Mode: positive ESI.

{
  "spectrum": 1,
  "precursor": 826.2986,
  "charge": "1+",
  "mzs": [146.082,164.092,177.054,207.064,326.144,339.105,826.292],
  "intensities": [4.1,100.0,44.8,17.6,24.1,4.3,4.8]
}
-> Best ion formula, uncertain: C34H52NO22+. This scan alone may not settle the call. Confidence 0.80. RT 1.9 min.

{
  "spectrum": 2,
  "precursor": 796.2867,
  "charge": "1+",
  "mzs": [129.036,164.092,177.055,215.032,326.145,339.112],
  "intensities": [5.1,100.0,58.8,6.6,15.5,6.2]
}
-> Best ion formula, uncertain: C33H50NO21+. Confidence 0.84. RT 2.0 min.

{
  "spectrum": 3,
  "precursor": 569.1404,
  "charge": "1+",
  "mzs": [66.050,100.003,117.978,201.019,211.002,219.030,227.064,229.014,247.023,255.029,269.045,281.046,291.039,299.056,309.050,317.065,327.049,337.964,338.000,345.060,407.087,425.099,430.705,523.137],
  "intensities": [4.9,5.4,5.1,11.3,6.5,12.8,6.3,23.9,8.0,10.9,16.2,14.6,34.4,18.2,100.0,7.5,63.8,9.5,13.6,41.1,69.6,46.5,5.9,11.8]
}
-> Losses from the precursor: CH2O2 to 523.137, C6H10O5 to 407.087. Small ions: 100.003 C3H2NO3+. RT 2.4 min.

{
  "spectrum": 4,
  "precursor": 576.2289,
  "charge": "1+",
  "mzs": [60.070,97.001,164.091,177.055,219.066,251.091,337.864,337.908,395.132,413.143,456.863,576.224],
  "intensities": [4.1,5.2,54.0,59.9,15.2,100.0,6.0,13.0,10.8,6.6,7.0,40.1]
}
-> Best ion formula, uncertain: C25H38NO14+. Confidence 0.74. RT 3.2 min.

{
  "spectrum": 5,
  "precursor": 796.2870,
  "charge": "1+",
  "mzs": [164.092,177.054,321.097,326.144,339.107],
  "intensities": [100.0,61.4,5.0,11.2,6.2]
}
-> Best ion formula, uncertain: C33H50NO21+. Confidence 0.84. RT 3.3 min.

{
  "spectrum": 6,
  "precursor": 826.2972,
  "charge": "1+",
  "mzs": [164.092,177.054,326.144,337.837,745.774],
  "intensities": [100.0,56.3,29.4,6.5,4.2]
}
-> Best ion formula, uncertain: C34H52NO22+. This ion alone may not settle the call. Confidence 0.60. RT 3.3 min.

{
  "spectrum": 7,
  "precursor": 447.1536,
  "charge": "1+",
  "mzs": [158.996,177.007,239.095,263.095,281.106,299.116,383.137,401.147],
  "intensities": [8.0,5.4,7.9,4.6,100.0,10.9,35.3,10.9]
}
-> Reads as metal adduct ion. Confidence 0.69. RT 3.5 min.

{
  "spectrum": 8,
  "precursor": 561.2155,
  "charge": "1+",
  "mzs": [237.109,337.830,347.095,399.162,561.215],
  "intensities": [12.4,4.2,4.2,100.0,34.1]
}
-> Best ion formula, uncertain: C23H38NaO14+. Confidence 0.74. RT 3.6 min.

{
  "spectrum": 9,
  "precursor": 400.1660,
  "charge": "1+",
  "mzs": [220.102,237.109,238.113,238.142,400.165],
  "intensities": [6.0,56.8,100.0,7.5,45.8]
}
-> Tentative formulas, best first: C19H27N3NaO3S+ (100% of fragment height). Losses from the precursor: C6H10O5 to 238.113. RT 3.9 min.

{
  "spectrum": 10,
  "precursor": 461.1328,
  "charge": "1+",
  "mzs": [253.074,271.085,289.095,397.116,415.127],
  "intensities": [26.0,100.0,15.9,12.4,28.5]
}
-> Reads as metal adduct ion. Confidence 0.67. RT 3.9 min.

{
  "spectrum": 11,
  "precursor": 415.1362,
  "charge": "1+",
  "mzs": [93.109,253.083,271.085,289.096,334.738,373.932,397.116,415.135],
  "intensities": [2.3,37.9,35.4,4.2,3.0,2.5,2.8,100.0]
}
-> Best ion formula, uncertain: C20H24NaO8+. RT 3.9 min.

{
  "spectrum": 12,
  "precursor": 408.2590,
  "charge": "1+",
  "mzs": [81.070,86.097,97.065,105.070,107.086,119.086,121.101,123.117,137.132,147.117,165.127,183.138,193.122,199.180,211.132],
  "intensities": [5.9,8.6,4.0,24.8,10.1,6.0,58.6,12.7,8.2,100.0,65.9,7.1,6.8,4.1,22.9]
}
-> Best ion formula, uncertain: C19H38NO8+. Confidence 0.51. RT 3.9 min.

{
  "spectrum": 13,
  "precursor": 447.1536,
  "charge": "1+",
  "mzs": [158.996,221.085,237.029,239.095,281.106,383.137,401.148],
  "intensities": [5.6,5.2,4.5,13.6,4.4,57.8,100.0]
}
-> Tentative formulas, best first: C17H27N4O8S+ (84% of fragment height). Losses from the precursor: CH2O2 to 401.148, CH2O2 + H2O to 383.137. RT 3.9 min.

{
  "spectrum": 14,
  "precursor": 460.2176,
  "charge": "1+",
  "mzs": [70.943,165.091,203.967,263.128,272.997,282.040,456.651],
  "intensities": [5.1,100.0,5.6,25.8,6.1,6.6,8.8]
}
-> Best ion formula, uncertain: C21H34NO10+. Confidence 0.51. RT 3.9 min.

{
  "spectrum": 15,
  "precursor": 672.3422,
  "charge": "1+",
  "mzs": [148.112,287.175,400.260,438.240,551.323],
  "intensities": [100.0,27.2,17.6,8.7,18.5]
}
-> Fragments: 551.323 C31H43N4O5+, 287.175 C17H23N2O2+, 148.112 C10H14N+. Best ion formula, uncertain: C34H50N5O7S+. Class: Carboxylic acids and derivatives. Confidence 0.65. RT 4.0 min.

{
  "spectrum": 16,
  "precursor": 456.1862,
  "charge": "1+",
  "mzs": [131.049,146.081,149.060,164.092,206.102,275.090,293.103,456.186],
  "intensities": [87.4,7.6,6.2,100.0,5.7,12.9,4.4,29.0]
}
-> Ion formula C21H30NO10+; adduct and structure open. This scan alone may not settle the call. Confidence 0.90. RT 4.0 min.

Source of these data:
Organism: Aglaonema commutatum
MS platform: Orbitrap Fusion
Setting: botanical garden, adult live plants
Material: flower
Data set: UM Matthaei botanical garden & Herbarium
Keywords: Plant peptides
